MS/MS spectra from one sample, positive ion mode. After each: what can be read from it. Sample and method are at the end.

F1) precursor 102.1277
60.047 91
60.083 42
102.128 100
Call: Best ion formula, uncertain: C6H16N+. Observed at 198 s.

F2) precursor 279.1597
121.029 7 C7H5O2+
149.024 100 C8H5O3+
205.086 18 C12H13O3+ (loss of C4H10O)
279.160 10 C16H23O4+ precursor
Call: [M+H]+ of C16H22O4; a weak lead is Dibutyl phthalate, CCCCOC(=O)c1ccccc1C(=O)OCCCC or something close to it. (p = 0.52). Observed at 199 s.
Chance of each structure for C16H22O4 [M+H]+: Dibutyl phthalate, CCCCOC(=O)c1ccccc1C(=O)OCCCC: 36%; Butyl isobutyl phthalate, CCCCOC(=O)c1ccccc1C(=O)OCC(C)C: 9%; Octyl hydrogen phthalate, CCCCCCCCOC(=O)c1ccccc1C(=O)O: 9%; Diisobutyl phthalate, CC(C)COC(=O)c1ccccc1C(=O)OCC(C)C: 6%; not listed: 40%

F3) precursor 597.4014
149.023 41 C8H5O3+
167.032 8
219.174 100 C15H23O+
279.158 12
301.140 5
391.284 35
449.132 4
449.338 91 C26H45N2O4+
478.204 4
478.331 9
478.390 74
580.372 11 C34H50N3O5+ (loss of NH3)
597.409 25
Call: Best ion formula, uncertain: C34H53N4O5+. Another ion of the same compound would help confirm this. (p = 0.62). Observed at 200 s.

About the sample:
Species: Mus musculus
Material: retinal tissue
Time: 1 year old
Genotype: Abca1/Abcg1 double knockout, rod specific
Study: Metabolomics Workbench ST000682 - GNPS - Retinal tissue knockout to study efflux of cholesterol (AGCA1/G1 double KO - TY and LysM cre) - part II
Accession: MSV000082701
